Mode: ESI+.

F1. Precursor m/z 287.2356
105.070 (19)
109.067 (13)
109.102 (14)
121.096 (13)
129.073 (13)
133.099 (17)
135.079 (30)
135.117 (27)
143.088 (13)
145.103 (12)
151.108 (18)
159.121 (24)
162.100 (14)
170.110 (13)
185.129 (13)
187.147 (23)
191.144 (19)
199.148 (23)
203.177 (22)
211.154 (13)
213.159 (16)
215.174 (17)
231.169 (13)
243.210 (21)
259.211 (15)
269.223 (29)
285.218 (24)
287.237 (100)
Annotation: The ion is C20H31O+. Eluted at 909 s.

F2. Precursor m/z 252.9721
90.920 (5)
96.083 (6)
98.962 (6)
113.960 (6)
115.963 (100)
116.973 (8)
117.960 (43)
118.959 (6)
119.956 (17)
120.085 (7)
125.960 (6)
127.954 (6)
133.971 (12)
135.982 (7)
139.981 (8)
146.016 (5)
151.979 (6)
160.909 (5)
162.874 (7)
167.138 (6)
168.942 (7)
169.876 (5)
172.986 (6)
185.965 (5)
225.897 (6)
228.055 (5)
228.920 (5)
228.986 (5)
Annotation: Reads as inorganic or metal-containing ion. A better scan would help confirm this. Confidence 0.77. Eluted at 964 s.

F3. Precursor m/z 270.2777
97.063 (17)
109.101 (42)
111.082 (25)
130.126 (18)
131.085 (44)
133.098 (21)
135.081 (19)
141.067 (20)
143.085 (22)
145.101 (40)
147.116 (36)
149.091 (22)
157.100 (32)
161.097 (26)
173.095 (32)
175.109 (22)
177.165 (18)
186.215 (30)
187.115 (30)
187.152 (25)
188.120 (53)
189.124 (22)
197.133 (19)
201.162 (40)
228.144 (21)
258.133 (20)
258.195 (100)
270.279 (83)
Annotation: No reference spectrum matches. No confident formula. Eluted at 901 s.

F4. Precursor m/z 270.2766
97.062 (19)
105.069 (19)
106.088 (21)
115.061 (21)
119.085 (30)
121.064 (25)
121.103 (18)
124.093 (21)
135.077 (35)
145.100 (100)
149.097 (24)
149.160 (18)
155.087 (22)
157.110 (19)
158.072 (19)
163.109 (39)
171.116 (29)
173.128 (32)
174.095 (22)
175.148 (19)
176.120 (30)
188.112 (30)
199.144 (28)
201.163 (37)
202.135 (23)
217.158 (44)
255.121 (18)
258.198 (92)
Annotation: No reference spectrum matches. No confident formula. Eluted at 1140 s.

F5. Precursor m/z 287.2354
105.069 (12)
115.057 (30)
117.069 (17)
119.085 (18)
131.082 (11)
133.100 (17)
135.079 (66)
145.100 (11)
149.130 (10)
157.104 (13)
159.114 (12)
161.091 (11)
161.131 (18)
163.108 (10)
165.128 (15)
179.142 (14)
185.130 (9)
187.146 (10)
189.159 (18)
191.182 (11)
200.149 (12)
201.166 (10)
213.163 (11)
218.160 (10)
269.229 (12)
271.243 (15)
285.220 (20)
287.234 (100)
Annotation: Ion formula probably C20H31O+. Eluted at 1148 s.

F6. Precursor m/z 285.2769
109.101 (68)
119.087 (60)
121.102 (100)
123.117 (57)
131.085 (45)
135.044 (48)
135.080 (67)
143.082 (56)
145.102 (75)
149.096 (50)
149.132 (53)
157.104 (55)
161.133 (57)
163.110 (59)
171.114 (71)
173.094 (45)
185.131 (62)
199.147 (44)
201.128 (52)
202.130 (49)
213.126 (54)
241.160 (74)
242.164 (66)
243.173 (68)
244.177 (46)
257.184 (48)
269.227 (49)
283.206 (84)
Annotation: Ion formula probably C18H37O2+. A better scan would help confirm this. Some main peaks are unassigned, so the spectrum may be mixed. Eluted at 1129 s.

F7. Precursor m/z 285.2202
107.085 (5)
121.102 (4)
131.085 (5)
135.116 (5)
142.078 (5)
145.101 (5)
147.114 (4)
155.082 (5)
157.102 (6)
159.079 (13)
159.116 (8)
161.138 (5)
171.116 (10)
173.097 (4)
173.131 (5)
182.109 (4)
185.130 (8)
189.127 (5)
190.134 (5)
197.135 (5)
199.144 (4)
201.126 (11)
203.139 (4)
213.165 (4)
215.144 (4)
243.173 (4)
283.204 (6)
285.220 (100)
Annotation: Ion formula probably C20H29O+. Confidence 0.87. Eluted at 1131 s.
Peak formulas, by exact mass: 285.220: precursor; 243.173: C17H23O+ loss of C3H6; 215.144: C15H19O+ loss of C5H10; 213.165: C16H21+ loss of C4H8O; 201.126: C14H17O+ loss of C6H12; 197.135: C15H17+ loss of C5H12O; 189.127: C13H17O+ loss of C7H12; 185.130: C14H17+; 173.131: C13H17+; 173.097: C12H13O+; 171.116: C13H15+; 159.116: C12H15+; 159.079: C11H11O+; 157.102: C12H13+; 145.101: C11H13+; 135.116: C10H15+; 131.085: C10H11+; 121.102: C9H13+; 107.085: C8H11+
Ranked candidates for C20H28O [M+H]+: 0.18 3,4-didehydro retinol, CC(C=CC1=C(C)C=CCC1(C)C)=CC=CC(C)=CCO; 0.06 Dehydroabietal, CC(C)c1ccc2c(c1)CCC1C(C)(C=O)CCCC21C; 0.76 something else

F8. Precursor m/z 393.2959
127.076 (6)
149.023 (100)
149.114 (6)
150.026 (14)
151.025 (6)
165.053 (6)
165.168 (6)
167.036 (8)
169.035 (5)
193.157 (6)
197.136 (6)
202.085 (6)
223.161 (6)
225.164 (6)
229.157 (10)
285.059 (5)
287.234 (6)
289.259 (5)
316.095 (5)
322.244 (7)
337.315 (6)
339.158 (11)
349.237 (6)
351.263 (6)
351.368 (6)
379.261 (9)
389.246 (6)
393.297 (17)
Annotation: Ion formula probably C22H42NaO4+. A better scan would help confirm this. Eluted at 1142 s.

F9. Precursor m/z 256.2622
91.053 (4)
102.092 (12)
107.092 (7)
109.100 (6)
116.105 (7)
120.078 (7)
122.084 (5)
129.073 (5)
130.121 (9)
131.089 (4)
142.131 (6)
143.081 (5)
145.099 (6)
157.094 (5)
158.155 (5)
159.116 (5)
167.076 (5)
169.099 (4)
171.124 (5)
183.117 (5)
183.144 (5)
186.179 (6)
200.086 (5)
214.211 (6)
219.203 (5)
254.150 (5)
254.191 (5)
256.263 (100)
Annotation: Ion formula probably C16H34NO+. Eluted at 1134 s.

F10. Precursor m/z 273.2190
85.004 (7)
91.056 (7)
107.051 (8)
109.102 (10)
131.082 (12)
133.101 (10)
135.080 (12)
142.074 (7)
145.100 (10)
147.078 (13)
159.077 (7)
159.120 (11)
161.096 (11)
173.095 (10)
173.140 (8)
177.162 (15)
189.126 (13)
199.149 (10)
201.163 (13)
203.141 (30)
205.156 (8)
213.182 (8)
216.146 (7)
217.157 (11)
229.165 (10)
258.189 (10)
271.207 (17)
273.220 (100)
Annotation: Ion formula probably C19H29O+. A better scan would help confirm this. Eluted at 1129 s.

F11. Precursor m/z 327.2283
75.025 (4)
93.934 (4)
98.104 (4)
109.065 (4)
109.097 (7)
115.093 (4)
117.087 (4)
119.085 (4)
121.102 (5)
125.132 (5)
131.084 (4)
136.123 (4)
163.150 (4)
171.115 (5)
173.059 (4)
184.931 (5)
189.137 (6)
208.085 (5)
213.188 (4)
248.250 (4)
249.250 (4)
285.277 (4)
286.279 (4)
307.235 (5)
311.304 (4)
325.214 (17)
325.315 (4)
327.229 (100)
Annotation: The ion is C20H32NaO2+. This ion alone may not settle the call. Eluted at 1118 s.

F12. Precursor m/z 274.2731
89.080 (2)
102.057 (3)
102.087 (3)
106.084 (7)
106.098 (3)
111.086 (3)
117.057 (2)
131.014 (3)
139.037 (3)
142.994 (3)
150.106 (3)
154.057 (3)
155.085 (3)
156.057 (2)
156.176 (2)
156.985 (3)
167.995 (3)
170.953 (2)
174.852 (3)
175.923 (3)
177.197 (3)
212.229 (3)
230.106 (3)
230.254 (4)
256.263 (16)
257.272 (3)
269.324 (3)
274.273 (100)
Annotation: Ion formula probably C16H36NO2+. Eluted at 1079 s.

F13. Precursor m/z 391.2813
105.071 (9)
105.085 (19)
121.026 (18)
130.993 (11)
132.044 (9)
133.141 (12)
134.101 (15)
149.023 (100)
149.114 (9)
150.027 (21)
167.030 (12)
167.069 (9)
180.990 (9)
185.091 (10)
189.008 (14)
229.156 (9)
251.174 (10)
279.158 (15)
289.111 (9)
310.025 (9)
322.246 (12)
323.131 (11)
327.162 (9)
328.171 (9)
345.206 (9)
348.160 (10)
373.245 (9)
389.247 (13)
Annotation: Ion formula probably C24H39O4+. A better scan would help confirm this. Some main peaks are unassigned, so the spectrum may be mixed. Eluted at 907 s.

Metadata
Mass spectrometer: maXis
Study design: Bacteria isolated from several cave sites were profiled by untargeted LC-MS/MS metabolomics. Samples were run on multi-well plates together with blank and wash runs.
Run type: blank
Title: Cave Bacteria Metabolic Profiling
